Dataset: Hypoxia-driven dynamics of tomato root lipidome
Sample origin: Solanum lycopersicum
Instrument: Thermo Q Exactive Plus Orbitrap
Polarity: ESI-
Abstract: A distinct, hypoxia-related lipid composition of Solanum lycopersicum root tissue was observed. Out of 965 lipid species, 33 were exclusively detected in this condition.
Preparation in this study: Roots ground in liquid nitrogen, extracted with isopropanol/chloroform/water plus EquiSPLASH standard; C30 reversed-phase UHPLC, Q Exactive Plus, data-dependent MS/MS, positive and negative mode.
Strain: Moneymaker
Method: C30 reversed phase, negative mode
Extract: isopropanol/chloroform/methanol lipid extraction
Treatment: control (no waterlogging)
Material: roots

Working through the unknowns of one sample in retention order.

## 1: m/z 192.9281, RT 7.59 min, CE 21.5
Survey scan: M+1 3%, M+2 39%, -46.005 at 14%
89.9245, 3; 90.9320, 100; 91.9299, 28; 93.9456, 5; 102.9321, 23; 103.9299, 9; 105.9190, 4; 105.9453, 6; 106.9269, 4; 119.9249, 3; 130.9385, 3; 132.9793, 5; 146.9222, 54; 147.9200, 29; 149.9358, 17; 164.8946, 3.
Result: Reads as inorganic or metal-containing ion.

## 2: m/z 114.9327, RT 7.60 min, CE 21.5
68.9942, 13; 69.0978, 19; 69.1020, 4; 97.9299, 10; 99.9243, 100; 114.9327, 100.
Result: Reads as inorganic or metal-containing ion. A better scan would help confirm this.

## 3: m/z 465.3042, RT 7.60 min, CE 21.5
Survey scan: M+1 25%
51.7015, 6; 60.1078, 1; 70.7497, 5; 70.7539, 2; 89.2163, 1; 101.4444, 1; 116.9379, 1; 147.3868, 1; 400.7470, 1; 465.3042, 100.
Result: Best ion formula, uncertain: C27H45O4S-. A better scan would help confirm this.

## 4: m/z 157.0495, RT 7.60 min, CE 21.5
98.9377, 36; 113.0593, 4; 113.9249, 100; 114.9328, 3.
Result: Reads as inorganic or metal-containing ion. The spectrum may be mixed.

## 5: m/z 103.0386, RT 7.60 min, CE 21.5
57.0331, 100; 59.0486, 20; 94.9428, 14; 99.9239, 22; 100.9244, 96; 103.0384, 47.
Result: Losses from the precursor: CH2O2 to 57.0331. The spectrum may be mixed.

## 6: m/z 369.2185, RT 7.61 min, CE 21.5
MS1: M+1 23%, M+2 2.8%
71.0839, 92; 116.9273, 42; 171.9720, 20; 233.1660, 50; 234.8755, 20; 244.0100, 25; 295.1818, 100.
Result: Best ion formula, uncertain: C22H29N2O3-. A better scan would help confirm this.

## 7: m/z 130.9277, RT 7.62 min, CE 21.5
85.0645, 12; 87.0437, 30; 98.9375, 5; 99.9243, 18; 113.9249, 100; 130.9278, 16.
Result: Reads as inorganic or metal-containing ion.

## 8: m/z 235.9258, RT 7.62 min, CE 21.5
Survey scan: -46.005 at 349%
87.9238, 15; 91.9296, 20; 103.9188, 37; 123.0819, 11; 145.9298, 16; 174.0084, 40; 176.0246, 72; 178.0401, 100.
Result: Reads as inorganic or metal-containing ion. A better scan would help confirm this.

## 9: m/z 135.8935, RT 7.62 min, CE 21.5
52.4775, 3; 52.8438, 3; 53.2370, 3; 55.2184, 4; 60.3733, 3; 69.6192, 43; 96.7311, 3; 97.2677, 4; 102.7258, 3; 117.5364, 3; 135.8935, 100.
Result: Reads as inorganic or metal-containing ion. A better scan would help confirm this.

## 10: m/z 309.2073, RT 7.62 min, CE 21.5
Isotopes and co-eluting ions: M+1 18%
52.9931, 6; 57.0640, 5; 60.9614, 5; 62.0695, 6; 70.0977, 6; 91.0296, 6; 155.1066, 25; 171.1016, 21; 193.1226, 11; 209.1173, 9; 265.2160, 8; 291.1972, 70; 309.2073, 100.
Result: Losses from the precursor: H2O to 291.1972. C18H29O4-; most likely C18H30O4 as [M-H]-. No structure assigned. A better scan would help confirm this.

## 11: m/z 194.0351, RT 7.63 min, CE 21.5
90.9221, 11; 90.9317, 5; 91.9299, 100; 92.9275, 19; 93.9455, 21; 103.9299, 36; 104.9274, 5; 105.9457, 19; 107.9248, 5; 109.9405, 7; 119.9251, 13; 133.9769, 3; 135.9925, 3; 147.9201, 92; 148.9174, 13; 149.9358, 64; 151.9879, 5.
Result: Reads as inorganic or metal-containing ion. The spectrum may be mixed.

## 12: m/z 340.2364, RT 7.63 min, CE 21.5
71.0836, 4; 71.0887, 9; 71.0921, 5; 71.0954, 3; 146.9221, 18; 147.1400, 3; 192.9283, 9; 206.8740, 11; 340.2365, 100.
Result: Composition C23H31O2-; not identified further. The selected precursor is its M+1 isotope peak. The spectrum may be mixed.

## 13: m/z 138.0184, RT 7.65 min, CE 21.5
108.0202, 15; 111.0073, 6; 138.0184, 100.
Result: Reads as inorganic or metal-containing ion. A better scan would help confirm this.

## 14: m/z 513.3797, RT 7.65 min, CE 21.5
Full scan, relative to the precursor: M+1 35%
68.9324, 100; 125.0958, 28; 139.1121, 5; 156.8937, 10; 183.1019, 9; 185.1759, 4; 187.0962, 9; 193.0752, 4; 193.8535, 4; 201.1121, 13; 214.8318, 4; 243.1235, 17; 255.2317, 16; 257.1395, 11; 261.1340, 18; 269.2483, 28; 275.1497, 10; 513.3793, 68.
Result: Composition C29H53O7-; not identified further. A better scan would help confirm this.

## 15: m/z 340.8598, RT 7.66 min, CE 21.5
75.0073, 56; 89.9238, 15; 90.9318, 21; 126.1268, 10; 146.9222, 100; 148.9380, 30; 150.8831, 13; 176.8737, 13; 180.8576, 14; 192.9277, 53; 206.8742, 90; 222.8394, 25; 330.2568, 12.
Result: Reads as inorganic or metal-containing ion. The spectrum may be mixed.

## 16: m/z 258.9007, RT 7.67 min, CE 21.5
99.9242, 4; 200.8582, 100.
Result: Reads as inorganic or metal-containing ion. A better scan would help confirm this.

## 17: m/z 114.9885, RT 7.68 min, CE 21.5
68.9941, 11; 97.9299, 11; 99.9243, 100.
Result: Reads as inorganic or metal-containing ion. A better scan would help confirm this. The spectrum may be mixed.

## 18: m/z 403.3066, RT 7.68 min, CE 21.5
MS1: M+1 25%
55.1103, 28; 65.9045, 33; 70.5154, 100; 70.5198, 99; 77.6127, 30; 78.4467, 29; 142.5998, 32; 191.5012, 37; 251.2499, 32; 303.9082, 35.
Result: Best ion formula, uncertain: C22H43O6-. Some main peaks are unassigned, so the spectrum may be mixed.

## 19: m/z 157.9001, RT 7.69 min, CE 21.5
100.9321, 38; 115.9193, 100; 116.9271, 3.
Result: Reads as inorganic or metal-containing ion.
